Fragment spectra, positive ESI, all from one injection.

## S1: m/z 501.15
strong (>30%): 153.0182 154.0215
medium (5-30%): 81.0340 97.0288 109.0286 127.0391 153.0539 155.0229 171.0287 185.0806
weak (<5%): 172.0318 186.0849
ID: By mass alone: 127.0391 C6H7O3+, 109.0286 C6H5O2+, 97.0288 C5H5O2+, 81.0340 C5H5O+. No confident formula. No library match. Eluted at 1.9 min.

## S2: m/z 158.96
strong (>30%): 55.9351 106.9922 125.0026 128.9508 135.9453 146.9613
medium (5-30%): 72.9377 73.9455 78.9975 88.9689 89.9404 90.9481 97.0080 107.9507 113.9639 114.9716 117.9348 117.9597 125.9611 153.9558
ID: Likely inorganic or metal-containing ion. Confidence 0.80. Eluted at 1.8 min.

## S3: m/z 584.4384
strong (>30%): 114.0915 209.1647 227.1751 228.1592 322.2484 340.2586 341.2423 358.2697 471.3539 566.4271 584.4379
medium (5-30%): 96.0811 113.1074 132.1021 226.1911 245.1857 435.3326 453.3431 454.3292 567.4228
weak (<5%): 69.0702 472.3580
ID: By mass alone: 132.1021 C6H14NO2+, 114.0915 C6H12NO+, 113.1074 C6H13N2+, 96.0811 C6H10N+. No confident formula. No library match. Eluted at 1.9 min.

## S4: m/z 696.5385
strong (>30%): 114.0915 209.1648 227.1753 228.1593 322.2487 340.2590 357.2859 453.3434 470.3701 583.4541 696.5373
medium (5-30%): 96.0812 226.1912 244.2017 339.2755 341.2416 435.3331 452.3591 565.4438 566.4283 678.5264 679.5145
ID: By mass alone: 114.0915 C6H12NO+, 96.0812 C6H10N+. No confident formula. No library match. Eluted at 1.8 min.

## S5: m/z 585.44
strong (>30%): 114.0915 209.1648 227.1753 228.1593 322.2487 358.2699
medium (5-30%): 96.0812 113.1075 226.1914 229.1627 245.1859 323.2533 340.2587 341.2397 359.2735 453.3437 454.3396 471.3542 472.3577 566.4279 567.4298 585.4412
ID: Tentatively NCCCCCC(=O)NCCCCCC(=O)NCCCCCC(=O)NCCCCCC(=O)NCCCCCC(=O)O (C30H57N5O6, [M+H]+). The selected precursor is its M+1 isotope peak. Confidence 0.59. Eluted at 1.9 min.

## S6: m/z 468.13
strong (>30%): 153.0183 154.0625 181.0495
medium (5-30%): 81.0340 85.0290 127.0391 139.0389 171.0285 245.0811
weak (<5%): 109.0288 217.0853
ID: By mass alone: 127.0391 C6H7O3+, 85.0290 C4H5O2+, 81.0340 C5H5O+. No confident formula. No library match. Eluted at 1.7 min.

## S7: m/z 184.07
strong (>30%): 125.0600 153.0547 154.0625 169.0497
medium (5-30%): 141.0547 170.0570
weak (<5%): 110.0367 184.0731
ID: By mass alone: 141.0547 C7H9O3+. No confident formula. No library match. Eluted at 1.9 min.

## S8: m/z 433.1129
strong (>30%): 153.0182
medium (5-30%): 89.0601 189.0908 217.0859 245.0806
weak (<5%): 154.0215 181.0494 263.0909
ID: By mass alone: 89.0601 C4H9O2+. No confident formula. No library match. Eluted at 1.7 min.

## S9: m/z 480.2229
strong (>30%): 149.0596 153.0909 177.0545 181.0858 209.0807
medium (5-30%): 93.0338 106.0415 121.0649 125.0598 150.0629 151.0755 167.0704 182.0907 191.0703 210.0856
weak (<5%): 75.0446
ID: By mass alone: 125.0598 C7H9O2+, 93.0338 C6H5O+. No confident formula. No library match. Eluted at 1.9 min.

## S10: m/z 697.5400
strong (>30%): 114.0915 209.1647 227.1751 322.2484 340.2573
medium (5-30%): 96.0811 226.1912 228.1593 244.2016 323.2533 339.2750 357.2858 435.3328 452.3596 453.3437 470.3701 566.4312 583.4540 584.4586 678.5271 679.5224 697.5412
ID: C36H70N7O6+; most likely C36H69N7O6 as [M+H]+. No structure assigned. The selected precursor is its M+1 isotope peak. Confidence 0.71. Eluted at 1.8 min.

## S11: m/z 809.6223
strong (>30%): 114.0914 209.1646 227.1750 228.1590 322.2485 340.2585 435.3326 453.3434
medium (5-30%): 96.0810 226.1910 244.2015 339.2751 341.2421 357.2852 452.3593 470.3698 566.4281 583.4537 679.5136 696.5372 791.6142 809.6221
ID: By mass alone: 114.0914 C6H12NO+, 96.0810 C6H10N+. No confident formula. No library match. Eluted at 1.9 min.

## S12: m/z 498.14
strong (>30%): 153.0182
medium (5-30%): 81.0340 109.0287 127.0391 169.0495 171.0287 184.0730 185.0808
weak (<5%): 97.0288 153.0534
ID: By mass alone: 127.0391 C6H7O3+, 109.0287 C6H5O2+, 81.0340 C5H5O+. No confident formula. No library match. Eluted at 1.9 min.

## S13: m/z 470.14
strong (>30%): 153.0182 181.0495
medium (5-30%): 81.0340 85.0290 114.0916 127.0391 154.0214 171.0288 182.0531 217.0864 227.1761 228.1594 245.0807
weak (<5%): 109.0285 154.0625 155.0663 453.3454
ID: Best ion formula, uncertain: C21H25O12+. The selected precursor is its M+1 isotope peak. Confidence 0.59. Eluted at 1.7 min.

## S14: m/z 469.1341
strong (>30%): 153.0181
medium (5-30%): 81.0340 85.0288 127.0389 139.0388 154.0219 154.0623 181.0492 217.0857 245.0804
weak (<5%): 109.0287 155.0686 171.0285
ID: By mass alone: 85.0288 C4H5O2+, 81.0340 C5H5O+. No confident formula. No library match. Eluted at 1.7 min.

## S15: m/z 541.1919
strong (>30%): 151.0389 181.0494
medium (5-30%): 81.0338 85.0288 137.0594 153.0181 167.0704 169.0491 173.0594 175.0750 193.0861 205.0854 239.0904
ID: By mass alone: 85.0288 C4H5O2+, 81.0338 C5H5O+. No confident formula. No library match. Eluted at 2.0 min.

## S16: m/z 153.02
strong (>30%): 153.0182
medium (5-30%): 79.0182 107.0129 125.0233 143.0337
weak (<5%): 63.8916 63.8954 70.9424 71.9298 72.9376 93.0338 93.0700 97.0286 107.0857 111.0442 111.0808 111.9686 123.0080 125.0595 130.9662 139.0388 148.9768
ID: By mass alone: 97.0286 C5H5O2+, 93.0338 C6H5O+, 79.0182 C5H3O+. No confident formula. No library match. Eluted at 1.8 min.

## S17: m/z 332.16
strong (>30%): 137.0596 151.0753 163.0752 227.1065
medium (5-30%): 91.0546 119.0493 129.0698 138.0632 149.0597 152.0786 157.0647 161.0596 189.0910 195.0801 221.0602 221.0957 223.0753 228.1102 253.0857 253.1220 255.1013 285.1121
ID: Probably not a sample metabolite as such: calcium adduct ion, CaC11H29N2O5Na+. Confidence 0.57. Eluted at 1.8 min.

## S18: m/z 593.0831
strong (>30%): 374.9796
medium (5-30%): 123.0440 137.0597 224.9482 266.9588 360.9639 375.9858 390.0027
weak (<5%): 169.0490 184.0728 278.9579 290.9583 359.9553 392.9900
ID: Likely inorganic or metal-containing ion. Confidence 0.80. Eluted at 1.9 min.

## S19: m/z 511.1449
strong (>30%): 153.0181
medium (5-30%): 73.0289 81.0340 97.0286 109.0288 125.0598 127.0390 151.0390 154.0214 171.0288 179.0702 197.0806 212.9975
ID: By mass alone: 125.0598 C7H9O2+, 109.0288 C6H5O2+, 97.0286 C5H5O2+, 81.0340 C5H5O+, 73.0289 C3H5O2+. No confident formula. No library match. Eluted at 1.7 min.

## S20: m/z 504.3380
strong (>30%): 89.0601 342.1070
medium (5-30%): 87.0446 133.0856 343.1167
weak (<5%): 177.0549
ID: By mass alone: 89.0601 C4H9O2+, 87.0446 C4H7O2+. Commonly read as 89.0601 (polyethylene glycol unit), though other structures fit. No confident formula. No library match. Eluted at 1.8 min.

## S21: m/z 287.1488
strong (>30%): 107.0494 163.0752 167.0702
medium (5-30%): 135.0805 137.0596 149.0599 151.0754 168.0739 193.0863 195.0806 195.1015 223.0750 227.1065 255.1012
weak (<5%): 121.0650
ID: By mass alone: 107.0494 C7H7O+. No confident formula. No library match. Eluted at 1.9 min.

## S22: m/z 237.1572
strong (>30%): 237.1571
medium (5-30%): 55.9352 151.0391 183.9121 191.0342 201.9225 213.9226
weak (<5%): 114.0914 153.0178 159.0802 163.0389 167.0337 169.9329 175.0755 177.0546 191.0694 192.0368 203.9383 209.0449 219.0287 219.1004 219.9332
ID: Likely inorganic or metal-containing ion. A better scan would help confirm this. Confidence 0.78. Eluted at 1.9 min.

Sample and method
Source: Euphorbiaceae
Acquired on: Q-Exactive Plus
Preparation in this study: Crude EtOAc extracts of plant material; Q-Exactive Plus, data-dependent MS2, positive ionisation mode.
Material: plant crude extract
Extract: ethyl acetate
Method: Q-Exactive Plus, ddMS2, positive mode
Setting: New Caledonia
Project: New Caledonian Euphorbiaceae part1
Tags: euphorbiaceae, new-caledonia
